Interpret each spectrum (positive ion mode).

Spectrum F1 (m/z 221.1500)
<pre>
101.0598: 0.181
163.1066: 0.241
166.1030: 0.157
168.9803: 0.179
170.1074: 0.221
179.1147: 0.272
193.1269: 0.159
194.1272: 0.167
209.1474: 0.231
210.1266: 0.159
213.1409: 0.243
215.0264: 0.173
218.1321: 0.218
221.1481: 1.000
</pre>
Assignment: Not annotated. Elutes at 387 s.

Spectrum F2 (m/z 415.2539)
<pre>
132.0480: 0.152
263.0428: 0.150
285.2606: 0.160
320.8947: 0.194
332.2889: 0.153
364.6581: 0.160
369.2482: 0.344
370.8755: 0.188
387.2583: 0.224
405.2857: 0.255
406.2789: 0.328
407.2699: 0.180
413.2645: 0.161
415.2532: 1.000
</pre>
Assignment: Losses from the precursor: CO to 387.2583, CH2O2 to 369.2482. Elutes at 389 s.

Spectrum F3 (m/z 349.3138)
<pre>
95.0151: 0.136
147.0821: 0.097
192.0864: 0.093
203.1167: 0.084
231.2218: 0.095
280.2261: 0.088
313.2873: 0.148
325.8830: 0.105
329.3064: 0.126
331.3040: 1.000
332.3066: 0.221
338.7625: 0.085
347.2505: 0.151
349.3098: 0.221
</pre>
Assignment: Losses from the precursor: H2O to 331.3040, HF to 329.3064. Elutes at 394 s.

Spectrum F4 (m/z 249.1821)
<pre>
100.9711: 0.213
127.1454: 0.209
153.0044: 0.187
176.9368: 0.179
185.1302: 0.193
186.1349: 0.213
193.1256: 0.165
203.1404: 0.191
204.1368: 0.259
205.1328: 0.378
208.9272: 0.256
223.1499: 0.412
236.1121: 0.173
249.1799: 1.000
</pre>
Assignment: The ion is C14H26NaO2+. This ion alone may not settle the call. Much of the strong signal is not assigned to this ion. Elutes at 395 s.

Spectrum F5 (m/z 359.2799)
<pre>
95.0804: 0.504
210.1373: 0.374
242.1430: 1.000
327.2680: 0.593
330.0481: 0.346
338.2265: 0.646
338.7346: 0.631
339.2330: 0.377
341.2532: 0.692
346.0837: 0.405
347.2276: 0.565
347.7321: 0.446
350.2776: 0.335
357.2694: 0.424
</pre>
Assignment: Not annotated. Elutes at 396 s.

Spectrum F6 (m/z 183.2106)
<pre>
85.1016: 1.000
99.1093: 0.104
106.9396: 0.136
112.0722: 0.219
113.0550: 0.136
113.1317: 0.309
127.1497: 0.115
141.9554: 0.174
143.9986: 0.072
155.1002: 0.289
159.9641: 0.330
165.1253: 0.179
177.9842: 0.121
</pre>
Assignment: Ion formula probably C13H27+. A better scan would help confirm this. Elutes at 401 s.

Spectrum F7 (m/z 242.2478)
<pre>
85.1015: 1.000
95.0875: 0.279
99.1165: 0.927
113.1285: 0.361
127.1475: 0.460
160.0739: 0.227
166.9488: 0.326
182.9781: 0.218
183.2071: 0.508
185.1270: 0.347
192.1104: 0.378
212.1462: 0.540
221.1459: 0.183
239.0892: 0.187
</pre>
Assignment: Ion formula probably C15H32NO+. Much of the strong signal is not assigned to this ion. Elutes at 401 s.

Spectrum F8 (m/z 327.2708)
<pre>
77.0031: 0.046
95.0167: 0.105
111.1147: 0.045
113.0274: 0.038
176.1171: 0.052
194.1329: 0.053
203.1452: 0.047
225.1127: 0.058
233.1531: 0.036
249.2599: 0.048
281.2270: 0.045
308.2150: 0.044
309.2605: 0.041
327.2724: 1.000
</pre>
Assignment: Losses from the precursor: H2O to 309.2605, C2H6O to 281.2270. Elutes at 404 s.

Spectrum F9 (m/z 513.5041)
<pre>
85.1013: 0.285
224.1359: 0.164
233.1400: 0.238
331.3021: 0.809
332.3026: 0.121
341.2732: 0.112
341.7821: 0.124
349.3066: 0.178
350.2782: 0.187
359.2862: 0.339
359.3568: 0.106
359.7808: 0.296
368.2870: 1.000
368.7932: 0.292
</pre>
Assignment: Fragments with one fitting formula: 85.1013 C6H13+. Elutes at 406 s.

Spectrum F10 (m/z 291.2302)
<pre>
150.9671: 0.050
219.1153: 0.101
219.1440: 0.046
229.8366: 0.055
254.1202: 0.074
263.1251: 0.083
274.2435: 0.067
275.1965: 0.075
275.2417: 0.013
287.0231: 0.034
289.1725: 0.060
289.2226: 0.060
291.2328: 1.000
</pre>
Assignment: Ion formula probably C17H32NaO2+. This ion alone may not settle the call. Elutes at 412 s.

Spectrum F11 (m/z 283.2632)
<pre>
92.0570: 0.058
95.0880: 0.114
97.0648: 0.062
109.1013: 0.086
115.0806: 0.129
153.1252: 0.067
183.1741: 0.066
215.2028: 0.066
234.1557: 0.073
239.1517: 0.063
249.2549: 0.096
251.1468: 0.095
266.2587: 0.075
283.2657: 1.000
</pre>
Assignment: Ion formula probably C18H35O2+. Elutes at 419 s.

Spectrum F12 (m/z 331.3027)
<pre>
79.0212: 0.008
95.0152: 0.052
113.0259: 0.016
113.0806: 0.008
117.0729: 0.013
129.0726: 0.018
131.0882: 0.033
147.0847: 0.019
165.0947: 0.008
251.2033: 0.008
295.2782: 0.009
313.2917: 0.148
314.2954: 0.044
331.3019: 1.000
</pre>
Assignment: Losses from the precursor: H2O to 313.2917. Fragments with one fitting formula: 113.0806 C4H9N4+. Elutes at 420 s.

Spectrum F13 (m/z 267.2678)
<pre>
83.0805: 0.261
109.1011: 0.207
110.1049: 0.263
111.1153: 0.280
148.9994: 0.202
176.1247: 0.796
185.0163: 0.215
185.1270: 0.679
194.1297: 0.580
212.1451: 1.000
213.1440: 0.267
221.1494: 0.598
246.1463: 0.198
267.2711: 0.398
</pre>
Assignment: Ion formula probably C18H35O+. Much of the strong signal is not assigned to this ion. Elutes at 425 s.

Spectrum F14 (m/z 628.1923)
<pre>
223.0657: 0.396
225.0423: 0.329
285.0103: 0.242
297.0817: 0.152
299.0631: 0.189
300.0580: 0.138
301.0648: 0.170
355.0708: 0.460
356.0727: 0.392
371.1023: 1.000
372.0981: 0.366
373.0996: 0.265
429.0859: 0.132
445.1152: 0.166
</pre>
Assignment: Ion formula probably C27H34NO16+. Estimated probability 0.81. Elutes at 438 s.
Fragment ions: 429.0859 = C14H21O15+ (loss of C13H13NO) | 373.0996 = C12H21O13+ | 355.0708 = C8H19O15+ | 300.0580 = C8H14NO11+ | 299.0631 = C9H15O11+ | 297.0817 = C10H17O10+ | 285.0103 = C7H9O12+

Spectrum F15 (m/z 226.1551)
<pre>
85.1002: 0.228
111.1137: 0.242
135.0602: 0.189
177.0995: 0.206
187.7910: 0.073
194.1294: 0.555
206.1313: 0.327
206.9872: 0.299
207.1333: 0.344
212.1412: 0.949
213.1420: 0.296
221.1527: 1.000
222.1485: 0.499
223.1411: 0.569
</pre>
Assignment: Losses from the precursor: CH4O to 194.1294. Fragments with one fitting formula: 85.1002 C6H13+. Elutes at 447 s.

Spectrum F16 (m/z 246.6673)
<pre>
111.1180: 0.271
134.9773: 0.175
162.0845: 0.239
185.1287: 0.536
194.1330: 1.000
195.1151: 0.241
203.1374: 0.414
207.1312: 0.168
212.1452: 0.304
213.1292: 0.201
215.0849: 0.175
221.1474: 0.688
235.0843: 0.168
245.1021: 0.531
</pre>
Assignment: No confident match or formula. Elutes at 453 s.

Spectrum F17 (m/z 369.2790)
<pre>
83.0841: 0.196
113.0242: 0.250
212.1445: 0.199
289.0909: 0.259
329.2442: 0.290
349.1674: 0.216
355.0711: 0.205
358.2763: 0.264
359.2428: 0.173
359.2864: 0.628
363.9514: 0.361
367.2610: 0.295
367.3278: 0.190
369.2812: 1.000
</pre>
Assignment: Fragments with one fitting formula: 113.0242 C5H5O3+, 83.0841 C6H11+. Elutes at 468 s.

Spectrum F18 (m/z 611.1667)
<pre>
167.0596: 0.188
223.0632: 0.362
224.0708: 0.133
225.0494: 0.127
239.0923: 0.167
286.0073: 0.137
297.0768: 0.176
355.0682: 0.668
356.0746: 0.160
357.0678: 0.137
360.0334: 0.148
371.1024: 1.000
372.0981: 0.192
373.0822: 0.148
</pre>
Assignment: Ion formula probably C27H31O16+. This ion alone may not settle the call. Elutes at 489 s.

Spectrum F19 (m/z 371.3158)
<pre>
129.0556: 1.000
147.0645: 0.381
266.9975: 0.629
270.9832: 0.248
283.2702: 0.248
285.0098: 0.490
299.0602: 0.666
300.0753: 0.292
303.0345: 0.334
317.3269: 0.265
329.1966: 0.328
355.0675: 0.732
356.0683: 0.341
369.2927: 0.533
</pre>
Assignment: The ion is C22H43O4+. A better scan would help confirm this. Much of the strong signal is not assigned to this ion. Elutes at 502 s.

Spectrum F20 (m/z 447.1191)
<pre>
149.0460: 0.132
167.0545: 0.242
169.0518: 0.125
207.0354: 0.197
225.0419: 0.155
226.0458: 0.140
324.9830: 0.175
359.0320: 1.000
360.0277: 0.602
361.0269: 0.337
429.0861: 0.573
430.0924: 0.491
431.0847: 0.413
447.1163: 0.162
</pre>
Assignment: Tentative formulas, best first: C24H19N2O7+ (score 0.28, explains 73%); C25H23N2O2S2+ (score 0.08, explains 79%). Losses from the precursor: NH3 to 430.0924. Elutes at 528 s.

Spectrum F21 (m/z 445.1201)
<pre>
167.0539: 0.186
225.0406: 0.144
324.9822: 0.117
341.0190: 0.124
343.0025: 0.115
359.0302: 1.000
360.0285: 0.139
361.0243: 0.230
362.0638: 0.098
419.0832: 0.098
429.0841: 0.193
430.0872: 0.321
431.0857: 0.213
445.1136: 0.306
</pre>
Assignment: Reads as siloxane background ion. Estimated probability 0.95. Elutes at 530 s.

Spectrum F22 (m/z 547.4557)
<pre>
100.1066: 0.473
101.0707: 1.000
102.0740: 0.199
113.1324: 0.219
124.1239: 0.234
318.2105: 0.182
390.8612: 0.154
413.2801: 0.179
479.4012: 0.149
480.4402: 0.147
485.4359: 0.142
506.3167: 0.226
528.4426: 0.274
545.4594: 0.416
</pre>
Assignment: Fragments with one fitting formula: 113.1324 C8H17+, 101.0707 C4H9N2O+. Elutes at 558 s.

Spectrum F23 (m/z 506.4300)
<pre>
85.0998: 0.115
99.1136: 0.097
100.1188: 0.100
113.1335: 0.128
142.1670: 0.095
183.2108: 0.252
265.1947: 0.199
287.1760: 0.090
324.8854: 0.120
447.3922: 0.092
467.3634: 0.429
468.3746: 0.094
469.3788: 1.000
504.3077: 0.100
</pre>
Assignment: Fragments with one fitting formula: 113.1335 C8H17+, 85.0998 C6H13+. Elutes at 562 s.

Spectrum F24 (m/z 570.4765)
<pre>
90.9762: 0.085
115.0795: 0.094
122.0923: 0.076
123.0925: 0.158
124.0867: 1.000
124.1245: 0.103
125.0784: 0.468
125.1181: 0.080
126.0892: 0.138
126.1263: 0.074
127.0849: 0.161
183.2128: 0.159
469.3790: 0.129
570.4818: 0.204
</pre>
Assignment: Fragments with one fitting formula: 126.1263 C8H16N+, 123.0925 C7H11N2+. Elutes at 568 s.

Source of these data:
Mass spectrometer: maXis
Study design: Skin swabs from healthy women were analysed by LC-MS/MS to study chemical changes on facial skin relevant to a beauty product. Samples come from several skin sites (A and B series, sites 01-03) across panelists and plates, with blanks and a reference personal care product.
Method: C18 reverse phase, ESI positive, maXis
Run type: blank
Dataset: Shiseido skin samples
MassIVE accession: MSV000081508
